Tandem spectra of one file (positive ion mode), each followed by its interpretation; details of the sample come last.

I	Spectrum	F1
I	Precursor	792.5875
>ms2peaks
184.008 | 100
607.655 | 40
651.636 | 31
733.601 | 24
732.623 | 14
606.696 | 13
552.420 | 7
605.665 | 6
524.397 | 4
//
Best ion formula, uncertain: C46H83NO7P+. Elutes at 55.9 min.

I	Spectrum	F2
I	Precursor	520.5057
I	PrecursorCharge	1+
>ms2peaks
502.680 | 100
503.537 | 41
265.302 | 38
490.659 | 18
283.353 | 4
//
Best ion formula, uncertain: C34H66NO2+. Some main peaks are unassigned, so the spectrum may be mixed. Elutes at 56.0 min.

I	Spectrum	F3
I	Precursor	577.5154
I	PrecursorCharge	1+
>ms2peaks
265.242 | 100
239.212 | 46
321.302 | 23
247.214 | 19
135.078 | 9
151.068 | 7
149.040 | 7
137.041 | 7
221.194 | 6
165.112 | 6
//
Ion formula C37H69O4+; adduct and structure open. This scan alone may not settle the call. Elutes at 56.0 min.

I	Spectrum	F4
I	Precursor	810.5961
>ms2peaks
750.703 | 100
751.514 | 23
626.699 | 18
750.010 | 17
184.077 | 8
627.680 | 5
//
Ion formula C46H85NO8P+; adduct and structure open. This scan alone may not settle the call. Some main peaks are unassigned, so the spectrum may be mixed. Elutes at 56.0 min.

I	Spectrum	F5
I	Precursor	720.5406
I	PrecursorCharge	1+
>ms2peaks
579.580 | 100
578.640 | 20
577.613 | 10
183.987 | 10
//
Best ion formula, uncertain: C39H77NO8P+. The selected precursor is its M+2 isotope peak. Elutes at 56.1 min.

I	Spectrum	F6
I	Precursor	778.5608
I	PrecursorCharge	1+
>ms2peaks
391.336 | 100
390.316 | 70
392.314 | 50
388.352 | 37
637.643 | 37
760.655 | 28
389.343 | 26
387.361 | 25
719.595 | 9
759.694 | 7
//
Best ion formula, uncertain: C45H79NO7P+. The selected precursor is its M+2 isotope peak. Elutes at 56.2 min.

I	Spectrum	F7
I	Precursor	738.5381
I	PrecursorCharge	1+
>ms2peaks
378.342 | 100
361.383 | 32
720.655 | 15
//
Ion formula C42H77NO7P+; adduct and structure open. Likely class: Glycerophospholipids. This scan alone may not settle the call. Elutes at 56.4 min.
Annotated peaks: 361.383 = C26H49+

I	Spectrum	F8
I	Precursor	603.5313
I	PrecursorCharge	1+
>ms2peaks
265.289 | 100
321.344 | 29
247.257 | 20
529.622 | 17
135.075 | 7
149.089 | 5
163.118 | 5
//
C39H71O4+; most likely C39H72O5 as [M+H-H2O]+. No structure assigned. Likely class: Glycerolipids. This scan alone may not settle the call. Elutes at 56.4 min.
Annotated peaks: 265.289 = C19H37+

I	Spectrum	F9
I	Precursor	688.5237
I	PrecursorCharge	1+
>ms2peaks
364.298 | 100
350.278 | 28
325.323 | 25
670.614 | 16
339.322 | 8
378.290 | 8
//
C38H75NO7P+; most likely C38H74NO7P as [M+H]+. No structure assigned. Likely class: Glycerophospholipids. This scan alone may not settle the call. Elutes at 56.5 min.

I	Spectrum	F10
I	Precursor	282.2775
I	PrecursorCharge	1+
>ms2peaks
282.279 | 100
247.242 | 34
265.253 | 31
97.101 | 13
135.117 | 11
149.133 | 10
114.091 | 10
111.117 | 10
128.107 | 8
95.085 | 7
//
Tentatively the lipid FA 18:1 amide (C18H35NO, [M+H]+). Elutes at 56.7 min.
Annotated peaks: 282.279 = precursor; 265.253 = C18H33O+ (loss of NH3); 247.242 = C18H31+ (loss of H2O + NH3); 149.133 = C11H17+ (loss of C7H19NO); 135.117 = C10H15+ (loss of C8H21NO); 128.107 = C7H14NO+ (loss of C11H22); 114.091 = C6H12NO+ (loss of C12H24); 111.117 = C8H15+ (loss of C10H21NO); 97.101 = C7H13+ (loss of C11H23NO); 95.085 = C7H11+ (loss of C11H25NO)

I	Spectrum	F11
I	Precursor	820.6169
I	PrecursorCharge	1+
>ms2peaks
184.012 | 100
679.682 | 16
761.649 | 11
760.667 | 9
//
Best ion formula, uncertain: C48H87NO7P+. This scan alone may not settle the call. Elutes at 56.7 min.

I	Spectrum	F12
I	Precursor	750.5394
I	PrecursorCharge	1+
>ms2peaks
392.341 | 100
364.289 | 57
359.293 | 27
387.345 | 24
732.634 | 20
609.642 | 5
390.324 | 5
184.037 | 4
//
Tentatively the lipid PE 38:4 (C43H78NO8P, [M+H-H2O]+). This scan alone may not settle the call. Elutes at 56.7 min.
Annotated peaks: 359.293 = C24H39O2+; 184.037 = C4H11NO5P+

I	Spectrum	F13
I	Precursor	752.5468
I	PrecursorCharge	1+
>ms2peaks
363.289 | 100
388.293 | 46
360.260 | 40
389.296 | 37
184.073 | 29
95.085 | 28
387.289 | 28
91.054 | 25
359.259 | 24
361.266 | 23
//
Fragments with one fitting formula: 95.085 C7H11+, 91.054 C7H7+. Elutes at 56.7 min.

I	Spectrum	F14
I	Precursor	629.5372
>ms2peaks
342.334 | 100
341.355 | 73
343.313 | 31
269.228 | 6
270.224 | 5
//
Best ion formula, uncertain: C41H71O4+. The selected precursor is its M+2 isotope peak. Elutes at 56.9 min.

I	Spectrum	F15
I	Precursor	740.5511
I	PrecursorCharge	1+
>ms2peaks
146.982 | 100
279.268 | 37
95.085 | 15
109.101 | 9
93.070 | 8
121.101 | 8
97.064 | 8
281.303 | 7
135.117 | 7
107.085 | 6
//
C40H80NNaO7P+; most likely C40H80NO7P as [M+Na]+. No structure assigned. Likely class: Glycerophospholipids. Elutes at 56.9 min.
Annotated peaks: 279.268 = C19H35O+; 146.982 = C2H5NaO4P+; 135.117 = C10H15+; 121.101 = C9H13+; 109.101 = C8H13+; 107.085 = C8H11+; 97.064 = C6H9O+; 95.085 = C7H11+; 93.070 = C7H9+

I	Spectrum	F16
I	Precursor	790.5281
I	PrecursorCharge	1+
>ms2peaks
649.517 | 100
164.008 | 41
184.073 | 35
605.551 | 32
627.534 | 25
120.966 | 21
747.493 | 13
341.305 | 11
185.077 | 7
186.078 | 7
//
Best ion formula, uncertain: C43H78NNaO8P+. This scan alone may not settle the call. Elutes at 57.0 min.
Annotated peaks: 747.493 = C41H73NaO8P+ (loss of C2H5N); 605.551 = C39H73O4+ (loss of C4H5NNaO4P); 341.305 = C21H41O3+; 164.008 = C2H8NNaO4P+

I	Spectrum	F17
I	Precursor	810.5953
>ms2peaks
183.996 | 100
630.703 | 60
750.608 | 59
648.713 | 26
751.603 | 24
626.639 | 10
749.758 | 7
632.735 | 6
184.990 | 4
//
Best ion formula, uncertain: C46H85NO8P+. This scan alone may not settle the call. Elutes at 57.0 min.

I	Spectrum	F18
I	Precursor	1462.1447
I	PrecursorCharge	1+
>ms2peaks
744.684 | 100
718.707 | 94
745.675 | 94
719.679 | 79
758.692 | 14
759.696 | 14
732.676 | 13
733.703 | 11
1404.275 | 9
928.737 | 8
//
Best ion formula, uncertain: C80H164N2NaO14P2+. This ion alone may not settle the call. Some main peaks are unassigned, so the spectrum may be mixed. Elutes at 57.1 min.

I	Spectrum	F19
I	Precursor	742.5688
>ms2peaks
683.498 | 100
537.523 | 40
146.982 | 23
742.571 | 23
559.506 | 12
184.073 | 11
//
Best ion formula, uncertain: C40H82NNaO7P+. Likely class: Glycerophospholipids. Elutes at 57.2 min.
Annotated peaks: 742.571 = precursor; 683.498 = C37H73NaO7P+ (loss of C3H9N); 537.523 = C35H69O3+; 146.982 = C2H5NaO4P+

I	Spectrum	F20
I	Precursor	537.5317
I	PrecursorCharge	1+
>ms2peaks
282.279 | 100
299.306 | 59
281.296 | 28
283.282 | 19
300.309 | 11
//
[M+H]+ of C34H68N2O2; a weak lead is N-[2-(hexadecanoylamino)ethyl]hexadecanamide, CCCCCCCCCCCCCCCC(=O)NCCNC(=O)CCCCCCCCCCCCCCC or something close to it. Likely class: Fatty Acyls. Elutes at 57.4 min.
Candidates for C34H68N2O2 [M+H]+, with the chance of each: N-[2-(hexadecanoylamino)ethyl]hexadecanamide, CCCCCCCCCCCCCCCC(=O)NCCNC(=O)CCCCCCCCCCCCCCC (0.68); other (0.32)
Annotated peaks: 299.306 = C18H39N2O+; 282.279 = C18H36NO+; 281.296 = C18H37N2+

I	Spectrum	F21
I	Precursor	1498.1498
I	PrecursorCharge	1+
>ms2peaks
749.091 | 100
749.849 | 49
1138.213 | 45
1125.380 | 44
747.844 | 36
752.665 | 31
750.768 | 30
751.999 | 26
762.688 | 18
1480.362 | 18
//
Best ion formula, uncertain: C82H164NO17P2+. The selected precursor is its M+1 isotope peak. Elutes at 57.5 min.

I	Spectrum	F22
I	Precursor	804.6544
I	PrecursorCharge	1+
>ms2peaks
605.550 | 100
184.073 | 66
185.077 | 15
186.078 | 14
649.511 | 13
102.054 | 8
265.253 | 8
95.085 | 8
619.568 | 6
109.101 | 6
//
Fragments with one fitting formula: 109.101 C8H13+, 102.054 C4H8NO2+, 95.085 C7H11+. Elutes at 57.5 min.

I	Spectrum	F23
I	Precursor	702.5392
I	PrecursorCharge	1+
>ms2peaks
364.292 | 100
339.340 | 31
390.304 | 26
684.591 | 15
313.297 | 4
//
Best ion formula, uncertain: C39H77NO7P+. This scan alone may not settle the call. Elutes at 57.6 min.

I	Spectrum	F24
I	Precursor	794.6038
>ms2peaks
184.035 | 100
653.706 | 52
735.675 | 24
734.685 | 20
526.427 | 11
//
Best ion formula, uncertain: C46H85NO7P+. This scan alone may not settle the call. Elutes at 57.6 min.

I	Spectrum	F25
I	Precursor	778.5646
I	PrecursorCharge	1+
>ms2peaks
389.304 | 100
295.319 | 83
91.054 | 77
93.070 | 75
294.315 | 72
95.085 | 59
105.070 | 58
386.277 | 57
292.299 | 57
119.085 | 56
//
Fragments with one fitting formula: 119.085 C9H11+, 105.070 C8H9+, 95.085 C7H11+, 93.070 C7H9+, 91.054 C7H7+. Elutes at 57.7 min.

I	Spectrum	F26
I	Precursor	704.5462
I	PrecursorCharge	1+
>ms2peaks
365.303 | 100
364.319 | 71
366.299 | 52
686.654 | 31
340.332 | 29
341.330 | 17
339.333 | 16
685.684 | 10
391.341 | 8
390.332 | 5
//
Best ion formula, uncertain: C39H77NO7P+. The selected precursor is its M+2 isotope peak. Elutes at 57.7 min.

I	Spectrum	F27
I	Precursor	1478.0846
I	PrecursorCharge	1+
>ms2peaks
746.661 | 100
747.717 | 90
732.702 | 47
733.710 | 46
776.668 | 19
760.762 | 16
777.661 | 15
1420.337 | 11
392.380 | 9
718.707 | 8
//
Best ion formula, uncertain: C82H156N2NaO14P2+. This ion alone may not settle the call. Some main peaks are unassigned, so the spectrum may be mixed. Elutes at 57.7 min.

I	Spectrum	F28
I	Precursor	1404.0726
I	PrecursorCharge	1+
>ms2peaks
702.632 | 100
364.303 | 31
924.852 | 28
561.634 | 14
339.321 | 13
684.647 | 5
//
Best ion formula, uncertain: C78H153N2O14P2+. This ion alone may not settle the call. Some main peaks are unassigned, so the spectrum may be mixed. Elutes at 57.7 min.

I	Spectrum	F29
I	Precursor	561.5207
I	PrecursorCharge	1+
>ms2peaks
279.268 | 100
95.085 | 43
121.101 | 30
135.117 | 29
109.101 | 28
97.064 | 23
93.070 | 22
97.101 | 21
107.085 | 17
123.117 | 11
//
C37H69O3+; most likely C37H68O3 as [M+H]+. No structure assigned. Elutes at 57.8 min.
Annotated peaks: 279.268 = C19H35O+; 135.117 = C10H15+; 123.117 = C9H15+; 121.101 = C9H13+; 109.101 = C8H13+; 107.085 = C8H11+; 97.101 = C7H13+; 97.064 = C6H9O+; 95.085 = C7H11+; 93.070 = C7H9+

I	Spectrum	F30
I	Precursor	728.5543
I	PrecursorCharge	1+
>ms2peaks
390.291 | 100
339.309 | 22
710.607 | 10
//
Likely the lipid PE 36:1 (C41H80NO8P, [M+H-H2O]+). This scan alone may not settle the call. Elutes at 57.9 min.

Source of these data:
Species: Homo sapiens
Mass spectrometer: LTQ Orbitrap Velos
Preparation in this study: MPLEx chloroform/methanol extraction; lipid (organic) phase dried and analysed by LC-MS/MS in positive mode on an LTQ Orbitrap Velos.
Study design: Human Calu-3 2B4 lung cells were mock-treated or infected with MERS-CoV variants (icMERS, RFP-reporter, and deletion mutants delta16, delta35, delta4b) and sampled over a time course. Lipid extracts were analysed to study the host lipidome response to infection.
Run details: method: lipidomics, positive mode; material: Calu-3 2B4 cells; time: 7 hours; treatment: MERS-CoV delta35 mutant infection
Data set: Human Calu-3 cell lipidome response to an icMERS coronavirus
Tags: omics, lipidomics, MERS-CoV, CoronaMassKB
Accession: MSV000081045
